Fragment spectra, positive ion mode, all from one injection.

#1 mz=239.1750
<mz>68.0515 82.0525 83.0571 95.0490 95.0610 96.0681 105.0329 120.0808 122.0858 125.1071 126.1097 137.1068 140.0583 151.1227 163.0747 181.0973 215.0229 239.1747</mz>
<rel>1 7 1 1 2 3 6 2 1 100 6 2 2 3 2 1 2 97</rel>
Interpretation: C13H23N2O2+; most likely C13H22N2O2 as [M+H]+. No structure assigned. Class: Carboxylic acids and derivatives. RT = 193 s.
Peak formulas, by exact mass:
- 105.0329 C7H5O+ loss of C6H18N2O
- 125.1071 C7H13N2+ loss of C6H10O2
- 239.1747 precursor

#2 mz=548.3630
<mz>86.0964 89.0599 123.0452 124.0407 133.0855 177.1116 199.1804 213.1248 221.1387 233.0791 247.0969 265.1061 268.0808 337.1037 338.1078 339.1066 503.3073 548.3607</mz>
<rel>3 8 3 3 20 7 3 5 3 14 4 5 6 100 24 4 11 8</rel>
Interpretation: Ion formula probably C24H54NO12+. A better scan would help confirm this. Some main peaks are unassigned, so the spectrum may be mixed. RT = 193 s

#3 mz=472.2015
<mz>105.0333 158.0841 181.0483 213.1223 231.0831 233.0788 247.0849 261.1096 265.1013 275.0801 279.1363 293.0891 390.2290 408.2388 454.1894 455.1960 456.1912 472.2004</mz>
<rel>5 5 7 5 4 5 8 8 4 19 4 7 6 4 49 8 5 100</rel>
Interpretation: Losses from the precursor: H2O to 454.1894. RT = 195 s

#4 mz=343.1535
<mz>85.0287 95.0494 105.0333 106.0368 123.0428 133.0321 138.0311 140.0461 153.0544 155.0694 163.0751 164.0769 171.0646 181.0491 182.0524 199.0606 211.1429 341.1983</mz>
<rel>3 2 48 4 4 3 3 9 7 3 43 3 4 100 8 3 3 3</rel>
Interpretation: [M+H]+ of C20H22O5; probably Di(propylene glycol) dibenzoate, CC(COCC(C)OC(=O)c1ccccc1)OC(=O)c1ccccc1 or a near isomer. A better scan would help confirm this. RT = 197 s.
Peak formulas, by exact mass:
- 105.0333 C7H5O+
- 123.0428 C7H7O2+
- 153.0544 C8H9O3+ loss of C12H14O2
- 163.0751 C10H11O2+ loss of C10H12O3
- 181.0491 C9H9O4+ loss of C11H14O
Structure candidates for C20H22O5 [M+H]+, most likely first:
- Di(propylene glycol) dibenzoate, CC(COCC(C)OC(=O)c1ccccc1)OC(=O)c1ccccc1: 0.33
- 3-(3-benzoyloxypropoxy)propyl benzoate, O=C(OCCCOCCCOC(=O)c1ccccc1)c1ccccc1: 0.13
- 2-(2-benzoyloxypropoxy)propyl benzoate, CC(COC(=O)c1ccccc1)OCC(C)OC(=O)c1ccccc1: 0.13
- 2-(1-benzoyloxypropan-2-yloxy)propyl benzoate, CC(COC(=O)c1ccccc1)OC(C)COC(=O)c1ccccc1: 0.03
- not listed: 0.38

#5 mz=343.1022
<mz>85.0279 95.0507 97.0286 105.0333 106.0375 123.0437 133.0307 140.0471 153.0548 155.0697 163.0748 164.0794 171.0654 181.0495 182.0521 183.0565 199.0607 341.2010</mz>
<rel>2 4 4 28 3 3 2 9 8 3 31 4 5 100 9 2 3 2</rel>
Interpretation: [M+H-H2O]+ of C15H20O10; a weak lead is COc1cc(C(=O)OCC2OC(O)C(O)C(O)C2O)cc(OC)c1O or something close to it. RT = 198 s.
Peak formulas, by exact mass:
- 97.0286 C5H5O2+
- 105.0333 C7H5O+
- 153.0548 C8H9O3+ loss of C7H10O6
- 163.0748 C10H11O2+ loss of C5H8O7
- 171.0654 C8H11O4+ loss of C7H8O5
- 181.0495 C9H9O4+ loss of C6H10O5
Structure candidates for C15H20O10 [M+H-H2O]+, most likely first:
- COc1cc(C(=O)OCC2OC(O)C(O)C(O)C2O)cc(OC)c1O: 0.30
- Benzoic acid + 1O, 2MeO, O-Hex, COc1cc(C(=O)OC2OC(CO)C(O)C(O)C2O)cc(OC)c1O: 0.08
- COc1cc(C(=O)OC2C(O)OC(CO)C(O)C2O)cc(OC)c1O: 0.05
- COc1cc(C(=O)OC2C(O)C(O)OC(CO)C2O)cc(OC)c1O (in silico): 0.04
- not listed: 0.53

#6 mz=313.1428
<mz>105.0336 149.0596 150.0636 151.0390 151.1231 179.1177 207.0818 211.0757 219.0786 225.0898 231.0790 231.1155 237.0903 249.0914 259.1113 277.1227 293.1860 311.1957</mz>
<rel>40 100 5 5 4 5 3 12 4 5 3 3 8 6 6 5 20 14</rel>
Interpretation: Ion formula probably C19H21O4+. RT = 198 s.
Peak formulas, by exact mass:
- 105.0336 C7H5O+
- 149.0596 C9H9O2+ loss of C10H12O2
- 151.0390 C8H7O3+ loss of C11H14O
- 211.0757 C14H11O2+ loss of C5H10O2
- 219.0786 C16H11O+ loss of C3H10O3
- 225.0898 C15H13O2+ loss of C4H8O2
- 237.0903 C16H13O2+ loss of C3H8O2
- 249.0914 C17H13O2+ loss of C2H8O2
- 259.1113 C19H15O+ loss of 3 H2O
- 277.1227 C19H17O2+ loss of 2 H2O

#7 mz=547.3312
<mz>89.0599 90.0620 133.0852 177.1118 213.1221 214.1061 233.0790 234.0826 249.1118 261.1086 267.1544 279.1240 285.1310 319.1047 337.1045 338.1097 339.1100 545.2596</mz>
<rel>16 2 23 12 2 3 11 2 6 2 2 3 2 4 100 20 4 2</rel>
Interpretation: Ion formula C24H51O13+; adduct and structure open. A better scan would help confirm this. Some main peaks are unassigned, so the spectrum may be mixed. RT = 200 s

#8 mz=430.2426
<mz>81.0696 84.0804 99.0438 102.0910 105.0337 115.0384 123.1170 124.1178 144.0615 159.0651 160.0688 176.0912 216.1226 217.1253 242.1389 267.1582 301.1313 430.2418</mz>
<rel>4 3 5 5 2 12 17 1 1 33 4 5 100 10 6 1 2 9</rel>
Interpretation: [M+H]+ of C21H35NO8, probably COC(=O)CCC(=O)OCCN1C(C)(C)CC(OC(=O)CCC(=O)OC)CC1(C)C. Class: Carboxylic acids and derivatives. RT = 206 s.
Peak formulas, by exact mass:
- 99.0438 C5H7O2+
- 102.0910 C5H12NO+
- 115.0384 C5H7O3+
- 123.1170 C9H15+
- 159.0651 C7H11O4+
- 176.0912 C7H14NO4+
- 216.1226 C10H18NO4+
- 242.1389 C12H20NO4+ loss of C9H16O4
- 430.2418 precursor
Structure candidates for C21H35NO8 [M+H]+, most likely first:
- COC(=O)CCC(=O)OCCN1C(C)(C)CC(OC(=O)CCC(=O)OC)CC1(C)C: 0.78
- not listed: 0.22

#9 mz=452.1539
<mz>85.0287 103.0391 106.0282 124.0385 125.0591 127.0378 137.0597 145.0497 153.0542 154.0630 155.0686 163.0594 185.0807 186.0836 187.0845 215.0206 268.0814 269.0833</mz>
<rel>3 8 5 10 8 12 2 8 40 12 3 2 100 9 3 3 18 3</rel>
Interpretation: C21H26NO10+; most likely C21H25NO10 as [M+H]+. No structure assigned. RT = 208 s.
Peak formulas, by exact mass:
- 103.0391 C4H7O3+
- 106.0282 C6H4NO+
- 124.0385 C6H6NO2+
- 125.0591 C7H9O2+
- 127.0378 C6H7O3+
- 145.0497 C6H9O4+
- 153.0542 C8H9O3+
- 185.0807 C9H13O4+
- 268.0814 C12H14NO6+ loss of C9H12O4
Structure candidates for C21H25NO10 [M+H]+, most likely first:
- COc1cc(OC2OC(COC(=O)c3cccnc3)C(O)C(O)C2O)cc(OC)c1OC (in silico): 0.22
- not listed: 0.78

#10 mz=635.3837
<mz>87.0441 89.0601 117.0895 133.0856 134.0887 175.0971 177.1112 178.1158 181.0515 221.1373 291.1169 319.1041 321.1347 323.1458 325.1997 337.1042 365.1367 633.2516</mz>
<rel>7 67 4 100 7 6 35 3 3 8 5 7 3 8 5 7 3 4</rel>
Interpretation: [M+H]+ of C28H58O15, probably HO-PEG14-OH, OCCOCCOCCOCCOCCOCCOCCOCCOCCOCCOCCOCCOCCOCCO. Class: Organooxygen compounds. RT = 208 s.
Peak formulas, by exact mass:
- 87.0441 C4H7O2+
- 89.0601 C4H9O2+
- 133.0856 C6H13O3+
- 175.0971 C8H15O4+
- 177.1112 C8H17O4+
- 221.1373 C10H21O5+
- 319.1041 C13H19O9+
- 325.1997 C18H29O5+
Structure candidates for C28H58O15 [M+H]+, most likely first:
- HO-PEG14-OH, OCCOCCOCCOCCOCCOCCOCCOCCOCCOCCOCCOCCOCCOCCO: 0.79
- not listed: 0.21

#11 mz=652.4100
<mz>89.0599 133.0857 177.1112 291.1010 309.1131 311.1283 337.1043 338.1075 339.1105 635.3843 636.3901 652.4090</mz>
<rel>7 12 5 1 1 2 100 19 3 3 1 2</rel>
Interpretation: Ion formula probably C28H62NO15+. RT = 209 s

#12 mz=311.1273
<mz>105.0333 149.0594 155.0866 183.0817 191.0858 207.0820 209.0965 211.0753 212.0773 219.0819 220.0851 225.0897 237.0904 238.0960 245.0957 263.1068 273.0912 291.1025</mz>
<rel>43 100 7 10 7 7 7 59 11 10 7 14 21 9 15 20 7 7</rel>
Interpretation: Probably not a sample metabolite as such: calcium adduct ion, CaC13H23N2O4+. RT = 209 s

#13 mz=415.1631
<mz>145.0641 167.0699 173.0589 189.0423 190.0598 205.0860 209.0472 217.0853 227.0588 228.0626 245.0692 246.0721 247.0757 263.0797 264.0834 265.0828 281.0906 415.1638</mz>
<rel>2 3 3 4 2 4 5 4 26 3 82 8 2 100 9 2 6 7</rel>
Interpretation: Ion formula probably C19H27O10+. Possibly formed in the source. Some main peaks are unassigned, so the spectrum may be mixed. RT = 211 s

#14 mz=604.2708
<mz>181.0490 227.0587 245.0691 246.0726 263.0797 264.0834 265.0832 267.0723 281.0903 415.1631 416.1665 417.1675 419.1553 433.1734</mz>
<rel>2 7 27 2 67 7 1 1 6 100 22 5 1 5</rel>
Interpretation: C30H39N5NaO7+; most likely C30H39N5O7 as [M+Na]+. No structure assigned. This ion alone may not settle the call. RT = 213 s

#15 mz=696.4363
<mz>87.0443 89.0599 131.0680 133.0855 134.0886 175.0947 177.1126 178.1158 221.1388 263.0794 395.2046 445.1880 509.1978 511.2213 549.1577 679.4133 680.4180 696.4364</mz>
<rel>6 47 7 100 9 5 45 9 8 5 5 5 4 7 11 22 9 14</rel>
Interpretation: [M+NH4]+ of C30H62O16; probably HO-PEG15-OH, OCCOCCOCCOCCOCCOCCOCCOCCOCCOCCOCCOCCOCCOCCOCCO or a near isomer. Class: Organooxygen compounds. RT = 213 s.
Peak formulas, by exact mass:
- 87.0443 C4H7O2+
- 89.0599 C4H9O2+
- 133.0855 C6H13O3+
- 177.1126 C8H17O4+
- 221.1388 C10H21O5+
- 511.2213 C18H39O16+ loss of C12H27N
- 679.4133 C30H63O16+ loss of NH3
- 696.4364 precursor
Structure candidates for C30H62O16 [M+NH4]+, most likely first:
- HO-PEG15-OH, OCCOCCOCCOCCOCCOCCOCCOCCOCCOCCOCCOCCOCCOCCOCCO: 0.42
- not listed: 0.58

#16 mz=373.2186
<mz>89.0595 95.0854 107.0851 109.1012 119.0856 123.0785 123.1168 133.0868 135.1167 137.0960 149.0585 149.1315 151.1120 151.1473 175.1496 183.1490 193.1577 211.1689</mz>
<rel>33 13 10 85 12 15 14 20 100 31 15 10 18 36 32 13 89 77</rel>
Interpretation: C19H33O7+; most likely C19H32O7 as [M+H]+. No structure assigned. RT = 216 s.
Peak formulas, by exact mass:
- 89.0595 C4H9O2+
- 95.0854 C7H11+
- 107.0851 C8H11+
- 109.1012 C8H13+
- 119.0856 C9H11+
- 123.1168 C9H15+
- 133.0868 C6H13O3+
- 135.1167 C10H15+
- 137.0960 C9H13O+
- 149.0585 C9H9O2+
- 149.1315 C11H17+
- 151.1120 C10H15O+
- 151.1473 C11H19+
- 175.1496 C13H19+ loss of C6H14O7
- 193.1577 C13H21O+ loss of C6H12O6
- 211.1689 C13H23O2+ loss of C6H10O5
Structure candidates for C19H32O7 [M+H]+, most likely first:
- CC1=CC(=O)CC(C)(C)C1CCC(C)OC1OC(CO)C(O)C(O)C1O: 0.12
- not listed: 0.88

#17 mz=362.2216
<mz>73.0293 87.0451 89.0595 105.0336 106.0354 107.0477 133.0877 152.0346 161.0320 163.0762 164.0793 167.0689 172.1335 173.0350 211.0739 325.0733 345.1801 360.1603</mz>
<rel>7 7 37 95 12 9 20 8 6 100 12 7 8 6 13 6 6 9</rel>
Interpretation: Low-mass fragments fit 89.0595 C4H9O2+, 87.0451 C4H7O2+, 73.0293 C3H5O2+. Often a marker: 89.0595 (polyethylene glycol unit); isomers are possible. RT = 217 s

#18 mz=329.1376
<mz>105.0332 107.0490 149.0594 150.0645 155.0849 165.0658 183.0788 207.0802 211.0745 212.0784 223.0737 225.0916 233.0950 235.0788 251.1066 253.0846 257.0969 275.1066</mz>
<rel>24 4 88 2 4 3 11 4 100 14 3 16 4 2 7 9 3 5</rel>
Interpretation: Ion formula probably C19H21O5+. RT = 220 s.
Peak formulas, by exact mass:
- 105.0332 C7H5O+
- 149.0594 C9H9O2+ loss of C10H12O3
- 183.0788 C13H11O+ loss of C6H10O4
- 211.0745 C14H11O2+ loss of C5H10O3
- 225.0916 C15H13O2+ loss of C4H8O3
- 233.0950 C17H13O+ loss of C2H8O4
- 251.1066 C17H15O2+ loss of C2H6O3
- 253.0846 C16H13O3+ loss of C3H8O2
- 275.1066 C19H15O2+ loss of 3 H2O

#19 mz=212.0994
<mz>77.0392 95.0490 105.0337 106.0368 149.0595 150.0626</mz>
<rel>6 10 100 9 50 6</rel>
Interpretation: [M+H]+ of C11H14O4, probably 2-(2-Hydroxyethoxy)ethyl benzoate, O=C(OCCOCCO)c1ccccc1. Class: Benzene and substituted derivatives. The selected precursor is its M+1 isotope peak. RT = 224 s

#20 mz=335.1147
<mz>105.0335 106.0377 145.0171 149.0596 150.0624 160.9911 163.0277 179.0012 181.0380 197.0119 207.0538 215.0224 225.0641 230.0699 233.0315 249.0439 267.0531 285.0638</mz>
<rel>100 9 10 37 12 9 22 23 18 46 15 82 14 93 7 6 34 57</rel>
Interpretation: Likely metal adduct ion. RT = 225 s

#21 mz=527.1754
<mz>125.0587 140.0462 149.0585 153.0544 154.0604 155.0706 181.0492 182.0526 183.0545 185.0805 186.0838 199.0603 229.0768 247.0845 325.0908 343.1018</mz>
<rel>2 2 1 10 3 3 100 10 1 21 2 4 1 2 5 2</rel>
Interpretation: [M+H]+ of C24H30O13; a weak lead is COc1cc(C(=O)OCC2OC(Oc3cc(OC)c(OC)c(OC)c3)C(O)C(O)C2O)cc(OC)c1O or something close to it. Class: Tannins. RT = 225 s.
Peak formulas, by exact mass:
- 153.0544 C8H9O3+
- 181.0492 C9H9O4+
- 185.0805 C9H13O4+
- 199.0603 C9H11O5+
- 325.0908 C15H17O8+
Structure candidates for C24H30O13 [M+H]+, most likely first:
- COc1cc(C(=O)OCC2OC(Oc3cc(OC)c(OC)c(OC)c3)C(O)C(O)C2O)cc(OC)c1O: 0.12
- COc1cc(OC)c(OC2OC(COC(=O)c3cc(OC)c(O)c(OC)c3)C(O)C(O)C2O)c(OC)c1 (in silico): 0.04
- not listed: 0.84

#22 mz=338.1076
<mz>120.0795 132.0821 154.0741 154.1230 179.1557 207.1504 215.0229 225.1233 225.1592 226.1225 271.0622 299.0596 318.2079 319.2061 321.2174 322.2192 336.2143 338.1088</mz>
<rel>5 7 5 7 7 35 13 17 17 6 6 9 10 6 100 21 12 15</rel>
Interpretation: Ion formula probably C18H18NaO5+. The selected precursor is its M+1 isotope peak. RT = 228 s

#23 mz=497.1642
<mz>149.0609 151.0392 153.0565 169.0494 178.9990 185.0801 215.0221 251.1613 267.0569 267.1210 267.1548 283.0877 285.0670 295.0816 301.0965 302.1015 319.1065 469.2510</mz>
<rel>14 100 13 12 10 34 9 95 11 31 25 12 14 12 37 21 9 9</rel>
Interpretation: Ion formula probably C23H29O12+. A better scan would help confirm this. RT = 229 s.
Peak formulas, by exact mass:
- 149.0609 C9H9O2+
- 151.0392 C8H7O3+
- 169.0494 C8H9O4+
- 185.0801 C9H13O4+
- 267.1210 C14H19O5+
- 295.0816 C14H15O7+
Structure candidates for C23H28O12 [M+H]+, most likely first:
- COc1cc(C(=O)OCC2OC(Oc3cc(OC)c(OC)c(OC)c3)C(O)C(O)C2O)ccc1O: 0.11
- not listed: 0.89

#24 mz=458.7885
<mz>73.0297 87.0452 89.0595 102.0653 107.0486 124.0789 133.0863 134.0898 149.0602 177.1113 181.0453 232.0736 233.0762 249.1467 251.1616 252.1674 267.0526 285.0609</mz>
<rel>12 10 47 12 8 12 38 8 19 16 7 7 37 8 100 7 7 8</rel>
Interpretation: Low-mass fragments fit 89.0595 C4H9O2+, 87.0452 C4H7O2+, 73.0297 C3H5O2+. Often a marker: 89.0595 (polyethylene glycol unit); isomers are possible. RT = 230 s

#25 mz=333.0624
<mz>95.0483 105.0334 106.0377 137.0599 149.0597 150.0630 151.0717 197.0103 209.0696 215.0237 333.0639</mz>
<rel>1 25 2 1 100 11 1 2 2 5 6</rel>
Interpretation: [M+Na]+ of C12H14N4O4S, probably Sulfadimethoxine, COc1cc(NS(=O)(=O)c2ccc(N)cc2)nc(OC)n1. Class: Benzene and substituted derivatives. This ion alone may not settle the call. RT = 232 s.
Peak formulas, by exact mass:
- 105.0334 C7H5O+
- 149.0597 C9H9O2+ loss of C3H5N4NaO2S
- 333.0639 precursor

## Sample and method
Species: Homo sapiens
MS platform: maXis
Preparation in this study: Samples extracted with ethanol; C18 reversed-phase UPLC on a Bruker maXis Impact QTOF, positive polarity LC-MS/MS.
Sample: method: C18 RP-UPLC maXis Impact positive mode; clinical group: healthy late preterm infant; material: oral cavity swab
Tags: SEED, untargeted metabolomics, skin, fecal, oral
